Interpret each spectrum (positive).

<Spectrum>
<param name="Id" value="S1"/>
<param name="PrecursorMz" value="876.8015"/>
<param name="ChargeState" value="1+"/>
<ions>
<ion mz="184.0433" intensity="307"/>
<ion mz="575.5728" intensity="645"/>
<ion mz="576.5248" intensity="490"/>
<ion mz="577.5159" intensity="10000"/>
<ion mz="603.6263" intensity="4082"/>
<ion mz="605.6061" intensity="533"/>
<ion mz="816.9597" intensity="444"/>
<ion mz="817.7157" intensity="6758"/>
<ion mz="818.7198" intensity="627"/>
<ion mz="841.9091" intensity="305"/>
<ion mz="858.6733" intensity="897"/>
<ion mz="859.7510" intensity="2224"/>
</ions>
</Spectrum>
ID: Ion formula probably C55H106NO6+. It comes off at 78.8 min.

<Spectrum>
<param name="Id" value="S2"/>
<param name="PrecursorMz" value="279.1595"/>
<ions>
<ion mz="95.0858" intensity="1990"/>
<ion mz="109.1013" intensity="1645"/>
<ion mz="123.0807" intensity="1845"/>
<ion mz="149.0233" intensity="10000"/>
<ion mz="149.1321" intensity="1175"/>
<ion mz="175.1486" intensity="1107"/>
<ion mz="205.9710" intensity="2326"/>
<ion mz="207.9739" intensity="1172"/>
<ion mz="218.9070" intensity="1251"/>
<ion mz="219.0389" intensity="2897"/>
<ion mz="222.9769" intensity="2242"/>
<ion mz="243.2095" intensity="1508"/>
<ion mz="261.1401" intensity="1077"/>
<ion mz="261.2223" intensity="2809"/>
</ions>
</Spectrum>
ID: Ion C16H23O4+, likely [M+H]+ of C16H22O4; structure open. Class: Benzene and substituted derivatives. (p = 0.90). It comes off at 78.9 min.
Peak assignments: 175.1486 C13H19+; 149.1321 C11H17+; 149.0233 C8H5O3+; 123.0807 C8H11O+; 109.1013 C8H13+; 95.0858 C7H11+
Chance of each structure for C16H22O4 [M+H]+: 9% Dibutyl phthalate, CCCCOC(=O)c1ccccc1C(=O)OCCCC; 4% Diisobutyl phthalate, CC(C)COC(=O)c1ccccc1C(=O)OCC(C)C; 4% Octyl hydrogen phthalate, CCCCCCCCOC(=O)c1ccccc1C(=O)O; 83% something else

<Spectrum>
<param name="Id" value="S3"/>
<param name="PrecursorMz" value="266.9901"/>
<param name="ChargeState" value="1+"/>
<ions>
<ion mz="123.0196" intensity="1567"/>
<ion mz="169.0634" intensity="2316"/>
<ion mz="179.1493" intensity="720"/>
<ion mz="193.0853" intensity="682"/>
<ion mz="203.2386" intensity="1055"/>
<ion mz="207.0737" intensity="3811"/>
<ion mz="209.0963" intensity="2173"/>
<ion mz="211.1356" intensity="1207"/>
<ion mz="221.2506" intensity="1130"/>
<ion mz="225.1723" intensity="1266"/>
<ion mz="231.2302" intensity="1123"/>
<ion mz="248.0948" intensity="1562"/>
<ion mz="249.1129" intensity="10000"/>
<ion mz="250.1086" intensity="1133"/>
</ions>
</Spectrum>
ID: Likely inorganic or metal-containing ion. A better scan would help confirm this. (p = 0.78). It comes off at 79.3 min.

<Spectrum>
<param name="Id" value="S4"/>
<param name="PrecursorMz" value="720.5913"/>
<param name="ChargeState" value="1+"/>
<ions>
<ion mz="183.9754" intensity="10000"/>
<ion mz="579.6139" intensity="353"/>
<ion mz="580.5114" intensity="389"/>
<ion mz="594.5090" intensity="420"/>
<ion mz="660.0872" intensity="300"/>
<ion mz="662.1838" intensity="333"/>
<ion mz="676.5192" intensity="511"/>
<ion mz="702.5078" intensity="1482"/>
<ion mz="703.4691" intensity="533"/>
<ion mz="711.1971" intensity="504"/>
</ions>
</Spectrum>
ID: Ion formula probably C40H83NO7P+. A better scan would help confirm this. It comes off at 78.3 min.

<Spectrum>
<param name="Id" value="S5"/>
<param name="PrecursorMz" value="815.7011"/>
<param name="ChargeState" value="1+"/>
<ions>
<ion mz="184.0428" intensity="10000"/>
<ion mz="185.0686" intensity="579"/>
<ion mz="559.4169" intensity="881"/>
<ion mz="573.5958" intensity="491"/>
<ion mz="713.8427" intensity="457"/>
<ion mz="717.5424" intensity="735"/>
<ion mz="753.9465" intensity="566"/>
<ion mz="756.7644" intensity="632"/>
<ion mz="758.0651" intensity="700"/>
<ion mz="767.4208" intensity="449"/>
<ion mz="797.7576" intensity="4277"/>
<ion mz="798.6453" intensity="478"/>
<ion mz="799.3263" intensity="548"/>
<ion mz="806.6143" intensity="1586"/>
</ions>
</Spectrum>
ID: Ion formula probably C47H96N2O6P+. (p = 0.55). It comes off at 78.0 min.
Peak assignments: 573.5958 C40H77O+; 185.0686 C4H14N2O4P+

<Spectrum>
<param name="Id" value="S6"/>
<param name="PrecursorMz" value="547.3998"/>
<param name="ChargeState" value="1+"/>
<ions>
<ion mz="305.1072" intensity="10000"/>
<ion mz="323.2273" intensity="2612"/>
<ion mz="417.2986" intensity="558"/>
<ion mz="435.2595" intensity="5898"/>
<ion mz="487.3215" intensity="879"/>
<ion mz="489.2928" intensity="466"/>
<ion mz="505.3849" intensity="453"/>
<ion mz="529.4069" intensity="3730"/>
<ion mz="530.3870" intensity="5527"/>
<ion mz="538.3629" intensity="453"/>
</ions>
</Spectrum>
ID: Ion formula C33H55O6+; adduct and structure open. A better scan would help confirm this. Some main peaks are unassigned, so the spectrum may be mixed. It comes off at 78.4 min.

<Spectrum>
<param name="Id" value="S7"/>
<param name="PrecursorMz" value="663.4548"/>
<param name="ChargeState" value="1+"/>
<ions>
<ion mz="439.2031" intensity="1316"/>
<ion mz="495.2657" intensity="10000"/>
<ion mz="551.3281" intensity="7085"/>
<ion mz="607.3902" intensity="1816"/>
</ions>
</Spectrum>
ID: Likely Tris(2,4-di-tert-butylphenyl)phosphate, CC(C)(C)c1ccc(OP(=O)(Oc2ccc(C(C)(C)C)cc2C(C)(C)C)Oc2ccc(C(C)(C)C)cc2C(C)(C)C)c(C(C)(C)C)c1 (C42H63O4P, [M+H]+). Class: Organic phosphoric acids and derivatives. (p = 0.80). It comes off at 78.8 min.
Peak assignments: 607.3902 C38H56O4P+ (loss of C4H8); 551.3281 C34H48O4P+; 495.2657 C30H40O4P+; 439.2031 C26H32O4P+
Chance of each structure for C42H63O4P [M+H]+: 80% Tris(2,4-di-tert-butylphenyl)phosphate, CC(C)(C)c1ccc(OP(=O)(Oc2ccc(C(C)(C)C)cc2C(C)(C)C)Oc2ccc(C(C)(C)C)cc2C(C)(C)C)c(C(C)(C)C)c1; 4% tris(3,5-ditert-butylphenyl) phosphate, CC(C)(C)c1cc(OP(=O)(Oc2cc(C(C)(C)C)cc(C(C)(C)C)c2)Oc2cc(C(C)(C)C)cc(C(C)(C)C)c2)cc(C(C)(C)C)c1; 16% something else

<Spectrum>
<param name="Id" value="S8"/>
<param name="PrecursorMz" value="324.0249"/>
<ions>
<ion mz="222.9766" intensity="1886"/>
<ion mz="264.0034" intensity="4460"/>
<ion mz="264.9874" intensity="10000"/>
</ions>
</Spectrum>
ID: Mass differences fit C2H4O2 to 264.0034. Formula candidates: C11H12NNaO7P+, score 0.17; C6H16NO10P2+, score 0.12. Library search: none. It comes off at 78.4 min.

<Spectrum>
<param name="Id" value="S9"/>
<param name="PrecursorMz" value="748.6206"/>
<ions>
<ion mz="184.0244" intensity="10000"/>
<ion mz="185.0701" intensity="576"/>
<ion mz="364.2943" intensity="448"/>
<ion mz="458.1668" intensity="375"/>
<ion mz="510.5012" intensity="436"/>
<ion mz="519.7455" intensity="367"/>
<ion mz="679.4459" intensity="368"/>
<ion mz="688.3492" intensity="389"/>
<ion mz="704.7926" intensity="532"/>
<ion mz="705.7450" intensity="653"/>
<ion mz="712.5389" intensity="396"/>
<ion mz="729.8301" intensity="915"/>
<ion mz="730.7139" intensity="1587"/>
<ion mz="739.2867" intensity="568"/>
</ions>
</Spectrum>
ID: Ion formula probably C42H87NO7P+. A better scan would help confirm this. It comes off at 79.4 min.

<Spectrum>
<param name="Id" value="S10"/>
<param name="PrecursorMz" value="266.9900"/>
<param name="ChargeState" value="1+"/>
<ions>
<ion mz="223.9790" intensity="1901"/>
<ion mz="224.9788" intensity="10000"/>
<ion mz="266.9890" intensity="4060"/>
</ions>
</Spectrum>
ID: Likely inorganic or metal-containing ion. (p = 0.80). It comes off at 78.2 min.

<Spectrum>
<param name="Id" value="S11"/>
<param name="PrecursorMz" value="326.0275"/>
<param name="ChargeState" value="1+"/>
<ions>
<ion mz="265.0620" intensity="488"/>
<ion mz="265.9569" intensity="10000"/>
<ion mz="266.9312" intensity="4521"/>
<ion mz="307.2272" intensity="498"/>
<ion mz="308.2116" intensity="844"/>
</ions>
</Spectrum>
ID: Likely inorganic or metal-containing ion. A better scan would help confirm this. (p = 0.78). It comes off at 78.1 min.

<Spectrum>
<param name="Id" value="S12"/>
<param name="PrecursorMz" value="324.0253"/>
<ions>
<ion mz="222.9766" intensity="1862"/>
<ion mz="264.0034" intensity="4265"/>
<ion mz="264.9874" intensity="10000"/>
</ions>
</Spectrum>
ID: Mass differences fit C2H4O2 to 264.0034. Formula candidates: C8H16KNO8P+, score 0.15. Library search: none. It comes off at 79.6 min.

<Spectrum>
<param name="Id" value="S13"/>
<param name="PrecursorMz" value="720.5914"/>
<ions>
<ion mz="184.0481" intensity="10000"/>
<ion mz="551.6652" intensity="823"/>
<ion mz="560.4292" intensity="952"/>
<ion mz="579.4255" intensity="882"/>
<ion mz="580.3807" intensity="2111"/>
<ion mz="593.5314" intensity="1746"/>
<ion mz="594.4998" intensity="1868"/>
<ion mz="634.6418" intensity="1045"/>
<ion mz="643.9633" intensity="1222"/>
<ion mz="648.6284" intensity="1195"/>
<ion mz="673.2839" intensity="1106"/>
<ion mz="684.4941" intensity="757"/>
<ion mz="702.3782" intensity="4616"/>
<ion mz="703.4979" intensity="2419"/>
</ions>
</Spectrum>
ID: Ion formula probably C40H83NO7P+. It comes off at 79.5 min.

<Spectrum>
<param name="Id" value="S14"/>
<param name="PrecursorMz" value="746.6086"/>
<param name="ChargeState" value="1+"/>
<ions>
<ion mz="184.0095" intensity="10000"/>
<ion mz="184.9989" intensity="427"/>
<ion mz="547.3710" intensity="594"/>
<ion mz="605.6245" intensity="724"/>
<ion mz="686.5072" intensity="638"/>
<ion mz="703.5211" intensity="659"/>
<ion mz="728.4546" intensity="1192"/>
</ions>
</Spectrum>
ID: Ion formula probably C42H85NO7P+. A better scan would help confirm this. Some main peaks are unassigned, so the spectrum may be mixed. It comes off at 79.7 min.

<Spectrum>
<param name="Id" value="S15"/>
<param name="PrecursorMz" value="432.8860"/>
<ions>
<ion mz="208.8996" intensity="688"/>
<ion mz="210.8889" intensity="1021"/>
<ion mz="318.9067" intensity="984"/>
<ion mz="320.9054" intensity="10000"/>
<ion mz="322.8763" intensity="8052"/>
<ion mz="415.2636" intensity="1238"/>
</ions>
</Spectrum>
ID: Likely inorganic or metal-containing ion. (p = 0.80). It comes off at 78.6 min.

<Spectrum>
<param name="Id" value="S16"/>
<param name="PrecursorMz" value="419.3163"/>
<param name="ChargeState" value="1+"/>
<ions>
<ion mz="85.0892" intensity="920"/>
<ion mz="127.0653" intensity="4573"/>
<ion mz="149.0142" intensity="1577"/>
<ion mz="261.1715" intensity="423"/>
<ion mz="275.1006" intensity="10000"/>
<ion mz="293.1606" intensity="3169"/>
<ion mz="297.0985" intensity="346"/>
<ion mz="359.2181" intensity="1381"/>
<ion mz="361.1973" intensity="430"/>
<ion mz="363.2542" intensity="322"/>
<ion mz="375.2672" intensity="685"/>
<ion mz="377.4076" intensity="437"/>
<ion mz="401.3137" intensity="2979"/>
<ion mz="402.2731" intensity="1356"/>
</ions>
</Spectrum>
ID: Ion formula probably C26H43O4+. A better scan would help confirm this. Some main peaks are unassigned, so the spectrum may be mixed. It comes off at 79.2 min.

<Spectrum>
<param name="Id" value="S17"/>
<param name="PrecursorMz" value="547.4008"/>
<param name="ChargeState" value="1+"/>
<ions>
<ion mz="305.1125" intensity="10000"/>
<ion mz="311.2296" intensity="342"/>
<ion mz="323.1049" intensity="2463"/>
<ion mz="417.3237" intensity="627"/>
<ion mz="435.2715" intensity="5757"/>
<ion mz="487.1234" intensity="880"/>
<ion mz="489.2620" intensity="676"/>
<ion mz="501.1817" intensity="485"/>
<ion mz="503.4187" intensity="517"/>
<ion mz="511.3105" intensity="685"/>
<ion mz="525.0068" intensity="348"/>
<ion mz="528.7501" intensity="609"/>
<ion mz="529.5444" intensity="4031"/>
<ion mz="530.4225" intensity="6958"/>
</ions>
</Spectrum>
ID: Ion formula C33H55O6+; adduct and structure open. A better scan would help confirm this. Some main peaks are unassigned, so the spectrum may be mixed. It comes off at 79.6 min.

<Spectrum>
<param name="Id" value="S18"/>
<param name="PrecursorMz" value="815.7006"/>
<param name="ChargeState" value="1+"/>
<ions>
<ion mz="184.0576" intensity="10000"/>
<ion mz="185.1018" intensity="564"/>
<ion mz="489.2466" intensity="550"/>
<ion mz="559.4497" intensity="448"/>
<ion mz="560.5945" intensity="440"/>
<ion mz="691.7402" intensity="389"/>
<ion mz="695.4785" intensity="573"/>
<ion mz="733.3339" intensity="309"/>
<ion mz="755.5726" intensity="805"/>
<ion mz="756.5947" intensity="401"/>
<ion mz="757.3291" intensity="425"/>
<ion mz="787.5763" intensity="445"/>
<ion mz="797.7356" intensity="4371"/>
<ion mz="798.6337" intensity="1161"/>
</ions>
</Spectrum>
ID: Ion formula probably C47H96N2O6P+. It comes off at 79.3 min.

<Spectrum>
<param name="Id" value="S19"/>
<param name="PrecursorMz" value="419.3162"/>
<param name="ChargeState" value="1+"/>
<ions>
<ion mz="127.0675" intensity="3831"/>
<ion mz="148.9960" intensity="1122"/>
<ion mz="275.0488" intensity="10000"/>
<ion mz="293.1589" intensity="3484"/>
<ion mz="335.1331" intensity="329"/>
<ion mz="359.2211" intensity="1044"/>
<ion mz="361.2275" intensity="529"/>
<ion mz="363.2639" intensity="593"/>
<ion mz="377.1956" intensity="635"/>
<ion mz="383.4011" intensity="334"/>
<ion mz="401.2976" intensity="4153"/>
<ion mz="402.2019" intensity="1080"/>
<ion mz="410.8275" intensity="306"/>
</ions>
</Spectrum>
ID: Ion formula probably C26H43O4+. A better scan would help confirm this. Some main peaks are unassigned, so the spectrum may be mixed. It comes off at 78.0 min.

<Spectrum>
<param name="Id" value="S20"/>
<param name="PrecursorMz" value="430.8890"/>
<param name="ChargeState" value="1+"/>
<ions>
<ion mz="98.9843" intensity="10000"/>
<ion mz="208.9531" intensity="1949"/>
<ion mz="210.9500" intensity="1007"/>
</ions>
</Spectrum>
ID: Likely inorganic or metal-containing ion. (p = 0.80). It comes off at 78.0 min.

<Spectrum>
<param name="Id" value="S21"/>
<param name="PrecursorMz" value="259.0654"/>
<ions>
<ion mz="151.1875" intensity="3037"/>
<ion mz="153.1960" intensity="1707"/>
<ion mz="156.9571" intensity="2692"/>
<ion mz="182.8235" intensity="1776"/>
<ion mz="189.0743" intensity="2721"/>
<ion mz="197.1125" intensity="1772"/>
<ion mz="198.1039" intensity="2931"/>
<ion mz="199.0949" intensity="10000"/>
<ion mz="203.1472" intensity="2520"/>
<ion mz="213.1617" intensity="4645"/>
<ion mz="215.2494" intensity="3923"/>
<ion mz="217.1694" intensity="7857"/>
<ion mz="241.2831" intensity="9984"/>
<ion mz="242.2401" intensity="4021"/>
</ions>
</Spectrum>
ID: No confident formula. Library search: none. It comes off at 79.0 min.

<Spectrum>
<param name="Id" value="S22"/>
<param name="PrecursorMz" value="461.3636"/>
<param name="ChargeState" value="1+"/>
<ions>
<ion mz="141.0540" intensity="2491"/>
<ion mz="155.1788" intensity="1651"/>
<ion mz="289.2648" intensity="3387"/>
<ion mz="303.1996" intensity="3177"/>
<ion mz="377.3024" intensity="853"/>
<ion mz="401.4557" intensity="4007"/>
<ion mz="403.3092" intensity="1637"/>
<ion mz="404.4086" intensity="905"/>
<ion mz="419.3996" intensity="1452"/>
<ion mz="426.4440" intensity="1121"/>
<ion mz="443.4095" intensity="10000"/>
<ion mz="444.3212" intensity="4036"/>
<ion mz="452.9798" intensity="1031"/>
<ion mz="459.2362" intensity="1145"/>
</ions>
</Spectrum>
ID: Ion formula probably C29H49O4+. A better scan would help confirm this. It comes off at 78.9 min.

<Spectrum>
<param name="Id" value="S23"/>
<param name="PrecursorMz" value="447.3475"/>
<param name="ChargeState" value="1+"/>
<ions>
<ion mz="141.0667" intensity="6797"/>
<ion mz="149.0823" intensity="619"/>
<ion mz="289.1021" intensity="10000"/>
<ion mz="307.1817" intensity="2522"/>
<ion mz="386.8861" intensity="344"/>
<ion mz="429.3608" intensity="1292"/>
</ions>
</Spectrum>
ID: Ion formula probably C28H47O4+. A better scan would help confirm this. Some main peaks are unassigned, so the spectrum may be mixed. It comes off at 79.1 min.

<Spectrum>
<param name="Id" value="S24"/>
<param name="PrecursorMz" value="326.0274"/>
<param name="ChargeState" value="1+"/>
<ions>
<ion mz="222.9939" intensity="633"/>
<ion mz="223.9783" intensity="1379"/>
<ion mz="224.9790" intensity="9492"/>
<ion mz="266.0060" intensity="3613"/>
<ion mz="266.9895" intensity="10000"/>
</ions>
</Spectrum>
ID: Mass differences fit C2H4O2 to 266.0060. Formula candidates: C12H12N3O4S2+, score 0.38. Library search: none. It comes off at 79.1 min.

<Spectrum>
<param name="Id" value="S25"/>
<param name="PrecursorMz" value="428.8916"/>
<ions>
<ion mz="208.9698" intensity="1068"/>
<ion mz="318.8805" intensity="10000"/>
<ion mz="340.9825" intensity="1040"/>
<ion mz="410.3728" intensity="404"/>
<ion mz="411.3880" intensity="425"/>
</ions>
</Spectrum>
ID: Ion formula C9H16Cl6O4P+; adduct and structure open. A better scan would help confirm this. It comes off at 79.0 min.

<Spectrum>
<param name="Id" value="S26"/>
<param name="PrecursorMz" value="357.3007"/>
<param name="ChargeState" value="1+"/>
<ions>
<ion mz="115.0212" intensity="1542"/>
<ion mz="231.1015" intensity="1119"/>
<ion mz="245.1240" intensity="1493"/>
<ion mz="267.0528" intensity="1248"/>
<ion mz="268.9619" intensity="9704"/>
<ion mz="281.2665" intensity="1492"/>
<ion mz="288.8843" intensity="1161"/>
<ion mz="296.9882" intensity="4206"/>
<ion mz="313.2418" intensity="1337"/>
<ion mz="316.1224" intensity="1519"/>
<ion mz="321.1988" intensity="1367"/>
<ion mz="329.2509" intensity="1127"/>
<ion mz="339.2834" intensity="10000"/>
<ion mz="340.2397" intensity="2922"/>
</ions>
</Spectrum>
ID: Ion formula probably C21H41O4+. A better scan would help confirm this. Some main peaks are unassigned, so the spectrum may be mixed. It comes off at 78.6 min.

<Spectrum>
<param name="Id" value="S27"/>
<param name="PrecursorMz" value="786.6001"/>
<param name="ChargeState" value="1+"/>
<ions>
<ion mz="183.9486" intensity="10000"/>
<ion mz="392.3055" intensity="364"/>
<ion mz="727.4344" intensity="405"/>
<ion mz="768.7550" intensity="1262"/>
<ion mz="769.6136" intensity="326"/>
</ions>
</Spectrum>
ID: Ion formula probably C44H85NO8P+. Some main peaks are unassigned, so the spectrum may be mixed. It comes off at 79.4 min.

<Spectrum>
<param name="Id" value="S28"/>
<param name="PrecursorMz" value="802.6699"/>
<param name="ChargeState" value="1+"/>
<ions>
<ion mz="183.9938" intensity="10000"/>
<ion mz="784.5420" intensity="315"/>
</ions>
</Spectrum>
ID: Ion formula probably C46H93NO7P+. It comes off at 78.2 min.

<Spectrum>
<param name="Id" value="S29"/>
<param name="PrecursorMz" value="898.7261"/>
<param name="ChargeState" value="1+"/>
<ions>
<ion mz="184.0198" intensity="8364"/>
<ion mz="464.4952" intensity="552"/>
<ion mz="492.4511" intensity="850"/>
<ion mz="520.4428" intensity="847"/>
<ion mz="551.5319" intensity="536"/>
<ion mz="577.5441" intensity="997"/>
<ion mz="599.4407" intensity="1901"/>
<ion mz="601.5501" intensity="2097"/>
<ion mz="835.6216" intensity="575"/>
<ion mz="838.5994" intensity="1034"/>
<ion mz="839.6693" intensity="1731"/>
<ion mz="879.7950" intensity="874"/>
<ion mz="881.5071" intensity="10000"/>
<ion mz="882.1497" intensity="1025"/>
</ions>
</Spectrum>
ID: Ion formula probably C52H101NO8P+. It comes off at 78.9 min.

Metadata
Sample origin: Homo sapiens
Acquired on: LTQ Orbitrap Velos
This injection: strain: Calu-3; material: cultured lung cells, lipid extract; method: lipidomics LC-MS/MS, positive mode, C18 column, LTQ Orbitrap Velos; time: 24 h; extract: MPLEx chloroform/methanol, organic phase (lipids); treatment: mock infection
Data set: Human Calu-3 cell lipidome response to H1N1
Keywords: omics, lipidomics, H7N9
Accession: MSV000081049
